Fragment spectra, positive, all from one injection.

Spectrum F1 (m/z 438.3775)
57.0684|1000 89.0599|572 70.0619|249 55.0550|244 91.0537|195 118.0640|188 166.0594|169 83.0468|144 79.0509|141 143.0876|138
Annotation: Ion C23H52NO6+, likely [M+NH4]+ of C23H48O6; structure open. Class: Organooxygen compounds. A better scan would help confirm this. Observed at 2.8 min.
Structure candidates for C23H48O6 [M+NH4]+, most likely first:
  2-[2-[2-[2-(2-tridecoxyethoxy)ethoxy]ethoxy]ethoxy]ethanol, CCCCCCCCCCCCCOCCOCCOCCOCCOCCO, p=21%
  none of these, p=79%

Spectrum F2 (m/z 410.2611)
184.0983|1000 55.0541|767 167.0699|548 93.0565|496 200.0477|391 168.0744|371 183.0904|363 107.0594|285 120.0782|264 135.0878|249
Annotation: Assigned ions: 183.0904 C12H11N2+, 107.0594 C6H7N2+, 55.0541 C4H7+. Ion formula probably C25H36N3S+. Observed at 2.9 min.

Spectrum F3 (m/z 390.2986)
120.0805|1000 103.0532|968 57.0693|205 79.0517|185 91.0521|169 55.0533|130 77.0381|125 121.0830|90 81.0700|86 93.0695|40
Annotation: Main product ions: 120.0805 C8H10N+, 103.0532 C8H7+, 57.0693 C4H9+, 55.0533 C4H7+. Tentatively Phe-C15:0, CCCCCCCCCCCCCCC(=O)NC(Cc1ccccc1)C(=O)O or a related isomer (C24H39NO3, [M+H]+). Class: Carboxylic acids and derivatives. Observed at 2.8 min.
Structure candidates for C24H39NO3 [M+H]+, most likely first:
  Phe-C15:0, CCCCCCCCCCCCCCC(=O)NC(Cc1ccccc1)C(=O)O, p=66%
  none of these, p=34%

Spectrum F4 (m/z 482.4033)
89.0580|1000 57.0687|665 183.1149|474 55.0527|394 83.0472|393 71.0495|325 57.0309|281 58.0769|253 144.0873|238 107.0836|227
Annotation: Ion C25H56NO7+, likely [M+NH4]+ of C25H52O7; structure open. Class: Organooxygen compounds. A better scan would help confirm this. Observed at 2.7 min.
Structure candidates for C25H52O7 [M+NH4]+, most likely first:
  CCCCCCCCCCCCCOCCOCCOCCOCCOCCOCCO, p=6%
  CC(C)CCCCCCCCCCOCCOCCOCCOCCOCCOCCO, p=4%
  CCCCCCCOCCOCCOCCOCCOCCOCCOCCCCCC, p=3%
  none of these, p=87%

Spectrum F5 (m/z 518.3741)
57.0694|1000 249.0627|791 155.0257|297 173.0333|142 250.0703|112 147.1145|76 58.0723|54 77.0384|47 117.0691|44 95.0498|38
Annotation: Fragment formulas: 117.0691 C9H9+, 77.0384 C6H5+, 57.0694 C4H9+. Ion C31H53NO3P+, likely [M+NH4]+ of C31H49O3P; structure open. Class: Benzene and substituted derivatives. Observed at 3.1 min.

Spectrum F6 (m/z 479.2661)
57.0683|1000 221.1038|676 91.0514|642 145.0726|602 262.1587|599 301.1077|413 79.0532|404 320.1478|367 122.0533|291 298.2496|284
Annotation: Ion formula probably C28H41NaO3P+. This ion alone may not settle the call. Observed at 3.1 min.

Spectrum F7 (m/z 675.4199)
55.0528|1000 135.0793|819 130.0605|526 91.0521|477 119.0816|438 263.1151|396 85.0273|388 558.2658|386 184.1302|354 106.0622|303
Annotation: Fragments with one fitting formula: 55.0528 C4H7+. Observed at 3.2 min.

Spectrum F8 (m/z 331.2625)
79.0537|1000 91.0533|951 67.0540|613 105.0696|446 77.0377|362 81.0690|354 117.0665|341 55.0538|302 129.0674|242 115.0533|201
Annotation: Fragments: 105.0696 C8H9+, 91.0533 C7H7+, 79.0537 C6H7+, 67.0540 C5H7+. Ion C22H35O2+, likely [M+H]+ of C22H34O2; structure open. Observed at 2.7 min.

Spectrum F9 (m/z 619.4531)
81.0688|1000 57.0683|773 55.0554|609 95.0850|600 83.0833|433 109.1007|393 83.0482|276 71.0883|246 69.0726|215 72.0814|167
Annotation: Ion formula probably C35H64NaO7+. Observed at 3.3 min.

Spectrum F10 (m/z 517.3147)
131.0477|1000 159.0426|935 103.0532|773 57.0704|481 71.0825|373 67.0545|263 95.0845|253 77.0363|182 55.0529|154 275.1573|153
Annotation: Fragments with one fitting formula: 67.0545 C5H7+, 57.0704 C4H9+, 55.0529 C4H7+. Observed at 2.9 min.

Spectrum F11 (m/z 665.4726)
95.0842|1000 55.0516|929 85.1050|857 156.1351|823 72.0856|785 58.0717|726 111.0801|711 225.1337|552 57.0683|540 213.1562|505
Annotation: Fragments with one fitting formula: 57.0683 C4H9+. Observed at 3.3 min.

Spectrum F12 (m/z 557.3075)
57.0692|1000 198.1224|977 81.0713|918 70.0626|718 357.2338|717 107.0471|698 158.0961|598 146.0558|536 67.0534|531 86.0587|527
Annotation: Fragments with one fitting formula: 158.0961 C11H12N+, 86.0587 C4H8NO+, 57.0692 C4H9+. Observed at 2.9 min.

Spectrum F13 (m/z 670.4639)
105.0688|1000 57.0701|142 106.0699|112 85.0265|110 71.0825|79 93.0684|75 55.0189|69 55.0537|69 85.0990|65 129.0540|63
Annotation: Main product ions: 105.0688 C8H9+, 93.0684 C7H9+, 57.0701 C4H9+, 55.0189 C3H3O+. Ion formula probably C40H64NO7+. Observed at 3.2 min.
Structure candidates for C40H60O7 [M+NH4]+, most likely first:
  CCCCCCCCCCCCCCCCCC(=O)OCC(O)C1OC(c2ccc(C)cc2)OC2COC(c3ccc(C)cc3)OC21, p=38%
  none of these, p=62%

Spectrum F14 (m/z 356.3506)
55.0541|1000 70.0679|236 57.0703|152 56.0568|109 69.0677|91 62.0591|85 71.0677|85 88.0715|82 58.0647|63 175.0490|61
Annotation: The ion is C22H46NO2+. A better scan would help confirm this. Observed at 2.7 min.

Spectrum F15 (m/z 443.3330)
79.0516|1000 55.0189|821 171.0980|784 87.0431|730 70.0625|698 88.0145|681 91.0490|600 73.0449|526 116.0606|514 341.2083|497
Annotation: Ion C23H48NaO6+, likely [M+Na]+ of C23H48O6; structure open. Class: Organooxygen compounds. This ion alone may not settle the call. Observed at 2.7 min.

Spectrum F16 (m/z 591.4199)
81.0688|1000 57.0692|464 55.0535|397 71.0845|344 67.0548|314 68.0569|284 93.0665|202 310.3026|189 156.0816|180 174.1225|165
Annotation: Fragments with one fitting formula: 71.0845 C5H11+, 57.0692 C4H9+, 55.0535 C4H7+. Observed at 3.2 min.

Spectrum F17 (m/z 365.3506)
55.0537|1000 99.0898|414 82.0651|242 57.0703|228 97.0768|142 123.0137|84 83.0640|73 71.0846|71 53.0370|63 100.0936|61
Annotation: Main product ions: 99.0898 C5H11N2+, 55.0537 C4H7+. Ion C23H45N2O+, likely [M+H]+ of C23H44N2O; structure open. Observed at 3.1 min.
Structure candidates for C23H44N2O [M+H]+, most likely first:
  N-(cyclopentylideneamino)octadecanamide, CCCCCCCCCCCCCCCCCC(=O)NN=C1CCCC1, p=12%
  none of these, p=88%

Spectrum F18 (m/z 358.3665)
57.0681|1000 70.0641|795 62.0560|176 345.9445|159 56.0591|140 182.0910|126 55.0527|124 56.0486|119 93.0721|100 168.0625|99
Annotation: Tentatively Stearyldiethanolamine, CCCCCCCCCCCCCCCCCCN(CCO)CCO or a related isomer (C22H47NO2, [M+H]+). A better scan would help confirm this. Observed at 3.0 min.
Structure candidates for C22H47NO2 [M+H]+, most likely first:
  Stearyldiethanolamine, CCCCCCCCCCCCCCCCCCN(CCO)CCO, p=51%
  none of these, p=49%

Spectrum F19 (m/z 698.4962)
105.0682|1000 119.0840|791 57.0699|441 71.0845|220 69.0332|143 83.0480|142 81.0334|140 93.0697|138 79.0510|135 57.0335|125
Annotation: Fragments with one fitting formula: 93.0697 C7H9+, 71.0845 C5H11+, 57.0699 C4H9+. Observed at 3.3 min.

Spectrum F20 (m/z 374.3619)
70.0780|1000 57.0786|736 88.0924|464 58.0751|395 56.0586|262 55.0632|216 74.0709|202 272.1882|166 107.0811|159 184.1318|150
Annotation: Ion formula probably C22H48NO3+. This ion alone may not settle the call. Much of the strong signal is not assigned to this ion. Observed at 2.6 min.

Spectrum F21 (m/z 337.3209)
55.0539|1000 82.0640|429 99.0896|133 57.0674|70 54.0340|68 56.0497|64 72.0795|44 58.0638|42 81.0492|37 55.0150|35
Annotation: Formula candidates: C21H41N2O+ (score 0.44, explains 68%). Fragments with one fitting formula: 56.0497 C3H6N+, 55.0539 C4H7+, 54.0340 C3H4N+. Observed at 2.9 min.

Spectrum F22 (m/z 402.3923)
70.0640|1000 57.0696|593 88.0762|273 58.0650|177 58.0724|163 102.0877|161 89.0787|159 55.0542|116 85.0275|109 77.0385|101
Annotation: Formula candidates: C24H52NO3+ (score 0.52, explains 59%). If C24H52NO3+: peaks explained: 88.0762 C4H10NO+, 85.0275 C4H5O2+, 70.0640 C4H8N+, 58.0650 C3H8N+, 57.0696 C4H9+, 55.0542 C4H7+. Observed at 2.9 min.

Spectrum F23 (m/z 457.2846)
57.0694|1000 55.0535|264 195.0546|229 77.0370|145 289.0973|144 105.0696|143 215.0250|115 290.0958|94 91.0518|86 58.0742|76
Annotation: Assigned ions: 77.0370 C6H5+, 57.0694 C4H9+, 55.0535 C4H7+. Ion C28H42O3P+, likely [M+H]+ of C28H41O3P; structure open. Observed at 3.0 min.

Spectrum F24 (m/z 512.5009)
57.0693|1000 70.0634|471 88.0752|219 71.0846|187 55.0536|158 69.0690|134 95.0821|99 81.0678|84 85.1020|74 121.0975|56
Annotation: Formula candidates: C32H66NO3+ (score 0.79, explains 78%). If C32H66NO3+: main product ions: 88.0752 C4H10NO+, 71.0846 C5H11+, 70.0634 C4H8N+, 57.0693 C4H9+. Observed at 3.1 min.

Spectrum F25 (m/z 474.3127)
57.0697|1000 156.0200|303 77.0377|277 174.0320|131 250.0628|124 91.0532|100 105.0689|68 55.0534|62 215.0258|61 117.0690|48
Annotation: Peaks explained: 77.0377 C6H5+, 57.0697 C4H9+. Ion formula probably C28H45NO3P+. Class: Benzene and substituted derivatives. Observed at 3.0 min.
Structure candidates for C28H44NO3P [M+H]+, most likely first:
  CC(C)(C)c1ccc(OP(N)(=O)Oc2ccc(C(C)(C)C)cc2C(C)(C)C)c(C(C)(C)C)c1 (in silico), p=15%
  none of these, p=85%

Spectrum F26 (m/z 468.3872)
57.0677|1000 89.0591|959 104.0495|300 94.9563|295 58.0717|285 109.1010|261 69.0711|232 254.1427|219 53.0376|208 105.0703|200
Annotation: Ion formula probably C24H54NO7+. A better scan would help confirm this. Observed at 2.6 min.

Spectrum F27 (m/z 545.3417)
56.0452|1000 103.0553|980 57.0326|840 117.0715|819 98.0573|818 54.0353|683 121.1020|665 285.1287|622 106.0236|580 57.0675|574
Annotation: Fragments with one fitting formula: 121.1020 C9H13+, 57.0326 C3H5O+, 54.0353 C3H4N+. Observed at 2.9 min.

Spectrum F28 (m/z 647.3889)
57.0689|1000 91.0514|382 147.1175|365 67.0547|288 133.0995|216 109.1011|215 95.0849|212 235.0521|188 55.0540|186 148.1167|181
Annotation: Ion formula probably C40H55O7+. The call may need more than this one scan. Observed at 3.2 min.

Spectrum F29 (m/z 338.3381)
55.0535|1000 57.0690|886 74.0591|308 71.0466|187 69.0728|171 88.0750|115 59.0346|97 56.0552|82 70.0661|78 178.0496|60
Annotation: Fragments: 57.0690 C4H9+, 55.0535 C4H7+. A weak lead: FA 22:1 amide, C22H43NO, [M+H]+. Observed at 3.2 min.

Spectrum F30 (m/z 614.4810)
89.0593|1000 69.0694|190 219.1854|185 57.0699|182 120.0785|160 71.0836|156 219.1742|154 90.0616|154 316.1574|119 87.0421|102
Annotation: Fragment formulas: 219.1742 C15H23O+, 89.0593 C4H9O2+, 69.0694 C5H9+, 57.0699 C4H9+. Ion formula probably C31H68NO10+. Observed at 2.7 min.
Structure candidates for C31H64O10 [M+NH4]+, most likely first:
  CCCCCCCCCCCCCOCCOCCOCCOCCOCCOCCOCCOCCOCCO, p=48%
  none of these, p=52%

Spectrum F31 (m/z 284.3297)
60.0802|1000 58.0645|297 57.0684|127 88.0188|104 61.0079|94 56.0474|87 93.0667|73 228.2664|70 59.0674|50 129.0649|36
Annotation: Assigned ions: 60.0802 C3H10N+, 58.0645 C3H8N+, 57.0684 C4H9+. Likely cetrimonium, CCCCCCCCCCCCCCCC[N+](C)(C)C or a close isomer (C19H42N, [M]+). Class: Organonitrogen compounds. Observed at 3.0 min.
Structure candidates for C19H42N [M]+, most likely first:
  cetrimonium, CCCCCCCCCCCCCCCC[N+](C)(C)C, p=86%
  none of these, p=14%

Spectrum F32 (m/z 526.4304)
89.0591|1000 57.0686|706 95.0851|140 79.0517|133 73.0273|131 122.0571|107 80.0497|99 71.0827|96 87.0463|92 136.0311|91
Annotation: Ion formula probably C27H60NO8+. A better scan would help confirm this. Observed at 2.7 min.
Structure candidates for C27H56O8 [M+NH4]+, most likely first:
  CCCCCCCCCCCCCOCCOCCOCCOCCOCCOCCOCCO, p=30%
  CC(C)CCCCCCCCCCOCCOCCOCCOCCOCCOCCOCCO, p=5%
  none of these, p=65%

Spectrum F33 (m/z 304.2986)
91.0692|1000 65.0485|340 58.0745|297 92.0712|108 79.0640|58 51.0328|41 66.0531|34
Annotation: The ion is C21H38N+. Much of the strong signal is not assigned to this ion. Observed at 2.6 min.

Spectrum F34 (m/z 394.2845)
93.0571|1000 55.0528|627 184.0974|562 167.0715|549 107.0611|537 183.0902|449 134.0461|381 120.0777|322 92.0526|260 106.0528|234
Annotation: Fragments with one fitting formula: 55.0528 C4H7+. Observed at 2.7 min.

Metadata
Organism or sample type: Antarctic bacteria
Mass spectrometer: Agilent QTOF
Run details: medium: CGA
Project: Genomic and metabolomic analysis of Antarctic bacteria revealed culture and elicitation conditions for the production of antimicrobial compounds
Tags: Metabolome, Antarctic, Bacteria
